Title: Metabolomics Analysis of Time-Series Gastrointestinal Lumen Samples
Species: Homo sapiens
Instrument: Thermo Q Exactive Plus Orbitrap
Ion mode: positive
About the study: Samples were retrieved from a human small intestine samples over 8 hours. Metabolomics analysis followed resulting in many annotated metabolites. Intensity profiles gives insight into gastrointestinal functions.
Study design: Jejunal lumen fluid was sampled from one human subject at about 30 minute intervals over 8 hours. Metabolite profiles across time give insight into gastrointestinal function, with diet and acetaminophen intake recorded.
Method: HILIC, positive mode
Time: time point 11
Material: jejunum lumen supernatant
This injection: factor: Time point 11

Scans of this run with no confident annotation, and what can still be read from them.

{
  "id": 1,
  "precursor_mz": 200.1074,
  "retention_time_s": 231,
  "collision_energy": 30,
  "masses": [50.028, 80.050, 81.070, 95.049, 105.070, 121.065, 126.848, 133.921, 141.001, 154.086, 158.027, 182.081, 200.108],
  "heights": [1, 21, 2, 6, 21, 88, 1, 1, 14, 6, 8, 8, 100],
  "annotation": ["", "C5H6N+ loss of C8H8O", "", "C6H7O+ loss of C7H7N", "C8H9+ loss of C5H5NO", "C8H9O+ loss of C5H5N", "", "", "", "", "", "", "C13H14NO+ precursor"]
}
Likely formula C13H14NO ([M]+, ion C13H14NO+).
Ranked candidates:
- 4-(2-pyridin-1-ium-1-ylethyl)phenolate, [O-]c1ccc(CC[n+]2ccccc2)cc1 as [M]+: 17%
- 1-phenyl-2-pyridin-1-ium-1-ylethanol, OC(C[n+]1ccccc1)c1ccccc1 as [M]+: 3%
- other: 80%

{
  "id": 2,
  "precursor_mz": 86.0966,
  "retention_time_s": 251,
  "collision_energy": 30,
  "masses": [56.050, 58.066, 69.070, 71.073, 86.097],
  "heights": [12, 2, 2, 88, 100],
  "annotation": ["C3H6N+ loss of C2H6", "", "", "", "C5H12N+ precursor"]
}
Ion formula C5H12N+; adduct and structure open. Class: Organonitrogen compounds. A better scan would help confirm this.
Ranked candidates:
- n,n,n-trimethylethenaminium, C=C[N+](C)(C)C as [M]+: 29%
- 1-(dimethylamino)propan-2-ol, CC(O)CN(C)C as [M+H-H2O]+: 5%
- N-ethenyl-N-methylethanamine, C=CN(C)CC as [M+H]+: 4%
- other: 62%

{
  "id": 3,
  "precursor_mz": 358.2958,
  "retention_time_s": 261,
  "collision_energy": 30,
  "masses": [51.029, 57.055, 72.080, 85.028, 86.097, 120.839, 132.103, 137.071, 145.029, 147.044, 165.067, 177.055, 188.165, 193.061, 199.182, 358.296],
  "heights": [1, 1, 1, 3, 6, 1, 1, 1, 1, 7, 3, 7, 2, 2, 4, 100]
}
Small ions: 137.071 C7H9N2O+, 86.097 C5H12N+, 85.028 C4H5O2+. Possible markers: 86.097 (leucine or isoleucine immonium).

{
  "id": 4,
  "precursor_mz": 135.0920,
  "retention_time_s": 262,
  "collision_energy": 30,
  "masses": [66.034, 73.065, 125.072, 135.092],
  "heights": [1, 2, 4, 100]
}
Ion formula C8H11N2+; adduct and structure open. A better scan would help confirm this. The spectrum may be mixed.

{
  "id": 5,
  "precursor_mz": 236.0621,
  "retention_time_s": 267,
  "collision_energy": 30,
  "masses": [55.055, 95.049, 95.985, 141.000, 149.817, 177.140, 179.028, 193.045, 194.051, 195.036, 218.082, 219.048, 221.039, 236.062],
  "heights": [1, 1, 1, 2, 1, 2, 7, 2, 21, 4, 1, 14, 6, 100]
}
Losses from the precursor: C2H2O to 194.051. The spectrum may be mixed.

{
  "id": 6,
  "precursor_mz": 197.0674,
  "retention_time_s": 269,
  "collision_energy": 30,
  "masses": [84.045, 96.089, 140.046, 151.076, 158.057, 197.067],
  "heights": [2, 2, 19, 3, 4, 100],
  "annotation": ["C4H6NO+ loss of C3H3N3O2", "", "C5H6N3O2+ loss of C2H3NO", "", "C5H8N3O3+ loss of C2HN", "C7H9N4O3+ precursor"]
}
Likely formula C7H8N4O3 ([M+H]+, ion C7H9N4O3+). The spectrum may be mixed.
Ranked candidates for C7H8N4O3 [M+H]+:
- 1,7-dimethyluric acid, Cn1c(=O)[nH]c2[nH]c(=O)n(C)c2c1=O: 28%
- 1,3-dimethyluric acid, Cn1c(=O)c2[nH]c(=O)[nH]c2n(C)c1=O: 5%
- other: 67%

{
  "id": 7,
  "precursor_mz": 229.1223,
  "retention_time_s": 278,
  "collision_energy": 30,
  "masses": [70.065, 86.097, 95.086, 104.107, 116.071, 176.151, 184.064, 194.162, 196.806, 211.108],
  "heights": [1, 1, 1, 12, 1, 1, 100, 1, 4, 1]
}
Losses from the precursor: C2H7N to 184.064. Small ions: 104.107 C5H14NO+.

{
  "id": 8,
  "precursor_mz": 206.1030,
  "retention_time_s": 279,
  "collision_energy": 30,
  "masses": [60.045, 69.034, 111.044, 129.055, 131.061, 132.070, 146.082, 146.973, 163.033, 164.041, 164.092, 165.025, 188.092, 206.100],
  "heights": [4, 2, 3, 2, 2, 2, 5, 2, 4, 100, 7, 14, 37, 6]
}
Tentative composition C8H16NO5+. The call may need more than this one scan. The spectrum may be mixed.

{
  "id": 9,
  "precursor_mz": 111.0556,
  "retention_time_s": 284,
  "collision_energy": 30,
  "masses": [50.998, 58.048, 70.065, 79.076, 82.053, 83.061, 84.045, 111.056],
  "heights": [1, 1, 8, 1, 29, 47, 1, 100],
  "annotation": ["", "", "", "", "", "C4H7N2+ loss of CO", "", "C5H7N2O+ precursor"]
}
Likely Imidazole-4-acetaldehyde, O=CCc1c[nH]cn1 (C5H6N2O, [M+H]+). Class: Azoles.
Ranked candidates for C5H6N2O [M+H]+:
- Imidazole-4-acetaldehyde, O=CCc1c[nH]cn1: 73%
- other: 27%

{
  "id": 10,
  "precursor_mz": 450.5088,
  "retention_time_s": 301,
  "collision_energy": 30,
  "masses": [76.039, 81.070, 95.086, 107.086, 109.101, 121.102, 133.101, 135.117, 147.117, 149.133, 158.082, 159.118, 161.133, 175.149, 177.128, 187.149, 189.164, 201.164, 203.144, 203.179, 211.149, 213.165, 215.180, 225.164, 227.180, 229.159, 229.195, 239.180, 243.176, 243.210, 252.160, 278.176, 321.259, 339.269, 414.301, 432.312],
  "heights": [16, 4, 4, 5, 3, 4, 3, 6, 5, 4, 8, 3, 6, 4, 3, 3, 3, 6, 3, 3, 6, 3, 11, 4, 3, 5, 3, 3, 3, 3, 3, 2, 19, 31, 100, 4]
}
Small ions: 161.133 C12H17+, 158.082 C7H12NO3+, 147.117 C11H15+, 135.117 C10H15+, 76.039 C2H6NO2+.

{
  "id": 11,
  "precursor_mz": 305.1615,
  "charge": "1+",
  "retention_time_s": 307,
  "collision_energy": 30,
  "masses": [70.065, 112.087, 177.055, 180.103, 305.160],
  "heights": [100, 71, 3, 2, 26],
  "annotation": ["C4H8N+", "C5H10N3+ loss of C10H11NO3", "", "", "C15H21N4O3+ precursor"]
}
Tentative composition C15H21N4O3+.
Ranked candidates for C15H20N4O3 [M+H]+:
- COc1cc(C=CC(=O)NC2CCCN2C(=N)N)ccc1O (in silico): 13%
- other: 87%

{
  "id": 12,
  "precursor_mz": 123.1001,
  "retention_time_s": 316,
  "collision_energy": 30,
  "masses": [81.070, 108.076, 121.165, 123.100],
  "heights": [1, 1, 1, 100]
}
Ion formula C8H12N+; adduct and structure open. What was isolated is the M+1 isotope of that ion.

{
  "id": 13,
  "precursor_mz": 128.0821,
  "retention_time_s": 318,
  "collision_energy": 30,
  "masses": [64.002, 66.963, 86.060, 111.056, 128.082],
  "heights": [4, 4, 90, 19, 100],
  "annotation": ["", "", "C4H8NO+ loss of CH2N2", "C5H7N2O+ loss of NH3", "C5H10N3O+ precursor"]
}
Ion formula C5H10N3O+; adduct and structure open.
Ranked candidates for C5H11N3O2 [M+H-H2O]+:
- 4-guanidinobutanoic acid, NC(N)=NCCCC(=O)O: 30%
- other: 70%

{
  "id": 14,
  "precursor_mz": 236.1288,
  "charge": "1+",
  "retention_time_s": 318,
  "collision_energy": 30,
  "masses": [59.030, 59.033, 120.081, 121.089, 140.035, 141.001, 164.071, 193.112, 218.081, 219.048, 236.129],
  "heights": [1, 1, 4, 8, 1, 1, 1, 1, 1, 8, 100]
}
Small ions: 140.035 C6H6NO3+, 120.081 C8H10N+. Possible markers: 120.081 (phenylalanine immonium).

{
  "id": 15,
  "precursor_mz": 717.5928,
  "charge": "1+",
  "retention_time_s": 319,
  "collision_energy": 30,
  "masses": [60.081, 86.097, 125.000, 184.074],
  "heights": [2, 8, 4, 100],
  "annotation": ["", "C5H12N+", "", "C5H15NO4P+"]
}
A weak lead: SM 35:1;O2, C40H82N2O6P, [M]+.
